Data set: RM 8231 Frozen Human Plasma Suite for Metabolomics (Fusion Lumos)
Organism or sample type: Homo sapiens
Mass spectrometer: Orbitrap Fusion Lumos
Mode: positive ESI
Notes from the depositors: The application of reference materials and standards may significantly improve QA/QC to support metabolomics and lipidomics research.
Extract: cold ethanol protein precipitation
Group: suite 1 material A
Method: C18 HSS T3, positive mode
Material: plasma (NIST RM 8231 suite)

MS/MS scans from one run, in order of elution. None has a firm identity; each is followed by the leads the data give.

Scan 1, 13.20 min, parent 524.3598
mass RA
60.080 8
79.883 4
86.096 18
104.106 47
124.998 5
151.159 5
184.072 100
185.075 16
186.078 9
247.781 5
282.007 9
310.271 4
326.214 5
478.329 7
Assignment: Ion formula probably C26H53NO7P+. The selected precursor is its M+2 isotope peak.

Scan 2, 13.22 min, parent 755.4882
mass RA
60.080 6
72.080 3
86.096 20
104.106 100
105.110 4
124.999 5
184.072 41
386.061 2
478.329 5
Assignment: By mass alone: 104.106 C5H14NO+, 86.096 C5H12N+, 60.080 C3H10N+. Possible markers: 104.106 (choline).

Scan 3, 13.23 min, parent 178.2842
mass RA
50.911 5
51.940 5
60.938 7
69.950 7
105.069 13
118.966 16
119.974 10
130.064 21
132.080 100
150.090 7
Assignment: Unknown.

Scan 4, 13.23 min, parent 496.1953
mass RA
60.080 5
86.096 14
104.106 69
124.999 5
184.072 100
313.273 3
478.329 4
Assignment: Ranked ion formulas (unconfirmed): C22H35NNaO8S+ (88% of fragment height). By mass alone: 104.106 C5H14NO+, 86.096 C5H12N+. Possible markers: 104.106 (choline).

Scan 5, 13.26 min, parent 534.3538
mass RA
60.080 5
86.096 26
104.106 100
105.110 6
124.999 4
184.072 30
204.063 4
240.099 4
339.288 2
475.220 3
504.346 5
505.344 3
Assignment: Likely formula C27H52NO7P ([M+H]+, ion C27H53NO7P+).
Peak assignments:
  m/z 60.080 C3H10N+
  m/z 86.096 C5H12N+
  m/z 104.106 C5H14NO+
  m/z 184.072 C5H15NO4P+

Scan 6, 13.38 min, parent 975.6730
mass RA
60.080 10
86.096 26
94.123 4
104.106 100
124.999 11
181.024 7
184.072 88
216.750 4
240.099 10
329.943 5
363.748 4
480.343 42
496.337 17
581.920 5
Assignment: By mass alone: 104.106 C5H14NO+, 86.096 C5H12N+, 60.080 C3H10N+. Possible markers: 104.106 (choline).

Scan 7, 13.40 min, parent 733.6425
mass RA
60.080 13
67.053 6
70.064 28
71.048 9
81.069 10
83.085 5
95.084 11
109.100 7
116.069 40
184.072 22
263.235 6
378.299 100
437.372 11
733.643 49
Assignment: Ion formula probably C45H85N2O5+.
Peak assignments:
  m/z 60.080 C3H10N+
  m/z 67.053 C5H7+
  m/z 70.064 C4H8N+
  m/z 71.048 C4H7O+
  m/z 81.069 C6H9+
  m/z 83.085 C6H11+
  m/z 95.084 C7H11+
  m/z 109.100 C8H13+
  m/z 116.069 C5H10NO2+
  m/z 184.072 C9H12O4+•
  m/z 263.235 C18H31O+
  m/z 378.299 C23H40NO3+
  m/z 733.643 precursor

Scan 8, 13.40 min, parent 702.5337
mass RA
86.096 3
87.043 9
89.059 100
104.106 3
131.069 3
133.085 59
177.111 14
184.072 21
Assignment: Likely formula C35H72O12 ([M+NH4]+, ion C35H76NO12+).
Structure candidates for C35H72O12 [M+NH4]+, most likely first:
  CCCCCCCCCCCCCOCCOCCOCCOCCOCCOCCOCCOCCOCCOCCOCCO: 0.46
  CC(C)CCCCCCCCCCOCCOCCOCCOCCOCCOCCOCCOCCOCCOCCOCCO: 0.04
  other: 0.50
Peak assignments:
  m/z 87.043 C4H7O2+
  m/z 89.059 C4H9O2+
  m/z 133.085 C6H13O3+
  m/z 177.111 C8H17O4+
  m/z 184.072 C9H12O4+•

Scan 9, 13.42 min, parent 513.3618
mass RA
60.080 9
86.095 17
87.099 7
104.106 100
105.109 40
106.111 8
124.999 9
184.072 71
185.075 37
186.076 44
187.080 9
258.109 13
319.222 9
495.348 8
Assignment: By mass alone: 104.106 C5H14NO+, 86.095 C5H12N+, 60.080 C3H10N+. Possible markers: 104.106 (choline).

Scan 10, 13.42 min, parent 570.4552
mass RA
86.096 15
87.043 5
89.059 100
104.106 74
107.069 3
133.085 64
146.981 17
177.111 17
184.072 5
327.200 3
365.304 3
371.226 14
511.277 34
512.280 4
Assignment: Composition C29H64NO9+; not identified further. A better scan would help confirm this.
Peak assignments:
  m/z 87.043 C4H7O2+
  m/z 89.059 C4H9O2+
  m/z 133.085 C6H13O3+
  m/z 177.111 C8H17O4+
  m/z 371.226 C16H35O9+

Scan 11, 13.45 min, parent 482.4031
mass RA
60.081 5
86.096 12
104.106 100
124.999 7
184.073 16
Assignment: Ion formula probably C25H56NO7+.

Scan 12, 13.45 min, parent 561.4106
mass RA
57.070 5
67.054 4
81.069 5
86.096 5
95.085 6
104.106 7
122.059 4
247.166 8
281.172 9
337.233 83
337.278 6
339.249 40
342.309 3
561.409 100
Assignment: By mass alone: 122.059 C7H8NO+, 104.106 C5H14NO+, 95.085 C7H11+, 86.096 C5H12N+, 81.069 C6H9+, 67.054 C5H7+, 57.070 C4H9+.

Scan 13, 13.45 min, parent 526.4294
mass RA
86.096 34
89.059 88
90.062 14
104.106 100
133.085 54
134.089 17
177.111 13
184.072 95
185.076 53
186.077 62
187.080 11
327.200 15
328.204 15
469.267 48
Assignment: By mass alone: 133.085 C6H13O3+, 104.106 C5H14NO+, 89.059 C4H9O2+, 86.096 C5H12N+. Possible markers: 133.085 (polyethylene glycol unit), 104.106 (choline), 89.059 (polyethylene glycol unit).

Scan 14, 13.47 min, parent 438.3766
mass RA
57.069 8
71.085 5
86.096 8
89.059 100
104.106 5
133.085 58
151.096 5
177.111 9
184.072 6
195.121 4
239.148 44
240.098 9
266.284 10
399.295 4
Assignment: Likely formula C23H48O6 ([M+NH4]+, ion C23H52NO6+).
Structure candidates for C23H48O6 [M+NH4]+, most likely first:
  2-[2-[2-[2-(2-tridecoxyethoxy)ethoxy]ethoxy]ethoxy]ethanol, CCCCCCCCCCCCCOCCOCCOCCOCCOCCO: 0.13
  CCCCCCCCCCCC(C)OCCOCCOCCOCCOCCO (in silico): 0.08
  CCCCCCCC(CCCCC)OCCOCCOCCOCCOCCO: 0.03
  other: 0.76
Peak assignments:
  m/z 57.069 C4H9+
  m/z 71.085 C5H11+
  m/z 151.096 C6H15O4+
  m/z 239.148 C10H23O6+

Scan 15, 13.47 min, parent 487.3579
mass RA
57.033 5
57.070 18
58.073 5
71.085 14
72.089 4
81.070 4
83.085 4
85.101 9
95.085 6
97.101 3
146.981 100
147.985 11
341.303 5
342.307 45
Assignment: Ion formula probably C25H52NaO7+. This ion alone may not settle the call. Some main peaks are unassigned, so the spectrum may be mixed.

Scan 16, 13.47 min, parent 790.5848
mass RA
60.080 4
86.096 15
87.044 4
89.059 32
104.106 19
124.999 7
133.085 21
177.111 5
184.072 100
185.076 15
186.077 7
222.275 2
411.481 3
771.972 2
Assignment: By mass alone: 133.085 C6H13O3+, 104.106 C5H14NO+, 89.059 C4H9O2+, 86.096 C5H12N+. Possible markers: 133.085 (polyethylene glycol unit), 104.106 (choline), 89.059 (polyethylene glycol unit).

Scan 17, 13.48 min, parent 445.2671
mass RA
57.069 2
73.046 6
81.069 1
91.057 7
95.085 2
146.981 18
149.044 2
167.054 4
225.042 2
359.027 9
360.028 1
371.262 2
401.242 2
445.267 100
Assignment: By mass alone: 95.085 C7H11+, 81.069 C6H9+, 57.069 C4H9+.

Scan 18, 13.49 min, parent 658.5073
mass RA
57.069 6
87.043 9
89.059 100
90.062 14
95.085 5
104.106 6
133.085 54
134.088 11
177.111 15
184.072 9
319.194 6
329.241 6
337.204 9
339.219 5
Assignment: Likely formula C33H68O11 ([M+NH4]+, ion C33H72NO11+).
Structure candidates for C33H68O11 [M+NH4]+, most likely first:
  CCCCCCCCCCCC(C)OCCOCCOCCOCCOCCOCCOCCOCCOCCOCCO: 0.21
  C13-Alcohol-10-ethoxylate, CCCCCCCCCCCCCOCCOCCOCCOCCOCCOCCOCCOCCOCCOCCO: 0.17
  other: 0.62
Peak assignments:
  m/z 57.069 C4H9+
  m/z 87.043 C4H7O2+
  m/z 89.059 C4H9O2+
  m/z 95.085 C7H11+
  m/z 133.085 C6H13O3+
  m/z 177.111 C8H17O4+

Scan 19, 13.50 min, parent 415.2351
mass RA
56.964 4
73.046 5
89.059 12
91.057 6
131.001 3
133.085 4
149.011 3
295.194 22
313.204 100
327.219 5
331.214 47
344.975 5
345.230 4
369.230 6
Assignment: Ranked ion formulas (unconfirmed): C19H35N4O4S+ (78% of fragment height); C18H41O6P2+ (71% of fragment height). By mass alone: 89.059 C4H9O2+.

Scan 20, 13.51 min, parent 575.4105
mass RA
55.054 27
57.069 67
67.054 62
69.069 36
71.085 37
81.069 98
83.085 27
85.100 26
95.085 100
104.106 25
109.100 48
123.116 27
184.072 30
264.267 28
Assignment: Likely formula C29H60O9 ([M+Na]+, ion C29H60NaO9+). This ion alone may not settle the call.
Peak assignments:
  m/z 55.054 C4H7+
  m/z 57.069 C4H9+
  m/z 67.054 C5H7+
  m/z 69.069 C5H9+
  m/z 71.085 C5H11+
  m/z 81.069 C6H9+
  m/z 83.085 C6H11+
  m/z 85.100 C6H13+
  m/z 95.085 C7H11+
  m/z 109.100 C8H13+
  m/z 123.116 C9H15+
  m/z 184.072 C9H12O4+•

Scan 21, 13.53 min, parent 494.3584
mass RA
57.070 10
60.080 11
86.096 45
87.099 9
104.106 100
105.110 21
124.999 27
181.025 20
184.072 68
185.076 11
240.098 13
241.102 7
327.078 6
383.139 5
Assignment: Probably LPC O-17:1, C25H52NO6P, as [M+H]+.
Peak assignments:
  m/z 57.070 C4H9+
  m/z 60.080 C3H10N+
  m/z 86.096 C5H12N+
  m/z 104.106 C5H14NO+
  m/z 124.999 C2H6O4P+
  m/z 181.025 C5H10O5P+
  m/z 184.072 C5H15NO4P+
  m/z 240.098 C8H19NO5P+

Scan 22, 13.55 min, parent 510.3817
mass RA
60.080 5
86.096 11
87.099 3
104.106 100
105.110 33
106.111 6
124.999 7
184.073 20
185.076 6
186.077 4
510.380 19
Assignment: By mass alone: 104.106 C5H14NO+, 86.096 C5H12N+, 60.080 C3H10N+. Possible markers: 104.106 (choline).

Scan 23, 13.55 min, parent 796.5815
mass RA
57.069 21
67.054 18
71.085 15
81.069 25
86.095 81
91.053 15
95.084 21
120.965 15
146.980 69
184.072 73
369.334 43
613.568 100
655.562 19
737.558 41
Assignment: Ion formula probably C45H83NO8P+. A better scan would help confirm this.
Peak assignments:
  m/z 57.069 C4H9+
  m/z 67.054 C5H7+
  m/z 71.085 C5H11+
  m/z 81.069 C6H9+
  m/z 86.095 C5H12N+
  m/z 91.053 C7H7+
  m/z 95.084 C7H11+
  m/z 184.072 C5H15NO4P+
  m/z 369.334 C23H45O3+
  m/z 655.562 C43H75O4+

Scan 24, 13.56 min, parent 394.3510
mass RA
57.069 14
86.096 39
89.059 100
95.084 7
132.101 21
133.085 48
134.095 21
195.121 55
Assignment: By mass alone: 134.095 C9H12N+, 133.085 C6H13O3+, 132.101 C6H14NO2+, 95.084 C7H11+, 89.059 C4H9O2+, 86.096 C5H12N+, 57.069 C4H9+. Possible markers: 133.085 (polyethylene glycol unit), 89.059 (polyethylene glycol unit), 86.096 (leucine or isoleucine immonium).

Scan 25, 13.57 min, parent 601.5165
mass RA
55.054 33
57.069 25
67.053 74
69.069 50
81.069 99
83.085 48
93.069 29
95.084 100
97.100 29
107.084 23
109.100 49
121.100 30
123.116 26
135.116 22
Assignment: Likely formula C39H70O5 ([M+H-H2O]+, ion C39H69O4+). Likely class: Glycerolipids.
Peak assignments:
  m/z 55.054 C4H7+
  m/z 57.069 C4H9+
  m/z 67.053 C5H7+
  m/z 69.069 C5H9+
  m/z 81.069 C6H9+
  m/z 83.085 C6H11+
  m/z 93.069 C7H9+
  m/z 95.084 C7H11+
  m/z 97.100 C7H13+
  m/z 107.084 C8H11+
  m/z 109.100 C8H13+
  m/z 121.100 C9H13+
  m/z 123.116 C9H15+
  m/z 135.116 C10H15+

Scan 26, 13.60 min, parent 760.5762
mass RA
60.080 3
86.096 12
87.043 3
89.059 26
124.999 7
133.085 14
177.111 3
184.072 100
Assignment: By mass alone: 133.085 C6H13O3+, 89.059 C4H9O2+, 86.096 C5H12N+. Possible markers: 89.059 (polyethylene glycol unit).

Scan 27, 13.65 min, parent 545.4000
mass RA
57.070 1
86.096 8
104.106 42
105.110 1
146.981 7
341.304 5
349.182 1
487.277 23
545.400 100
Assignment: By mass alone: 104.106 C5H14NO+, 86.096 C5H12N+. Possible markers: 104.106 (choline).

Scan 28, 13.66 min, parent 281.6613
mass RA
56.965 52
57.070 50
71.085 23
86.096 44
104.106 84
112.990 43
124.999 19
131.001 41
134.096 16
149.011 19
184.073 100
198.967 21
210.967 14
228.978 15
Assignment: By mass alone: 71.085 C5H11+, 57.070 C4H9+.

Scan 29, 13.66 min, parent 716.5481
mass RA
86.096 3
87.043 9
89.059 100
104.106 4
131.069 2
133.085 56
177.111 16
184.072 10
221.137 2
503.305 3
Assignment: Likely formula C36H74O12 ([M+NH4]+, ion C36H78NO12+).
Structure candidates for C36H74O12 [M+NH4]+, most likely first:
  CCCCCCCCCCCCCCOCCOCCOCCOCCOCCOCCOCCOCCOCCOCCOCCO: 0.46
  other: 0.54
Peak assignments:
  m/z 87.043 C4H7O2+
  m/z 89.059 C4H9O2+
  m/z 133.085 C6H13O3+
  m/z 177.111 C8H17O4+
  m/z 184.072 C9H12O4+•
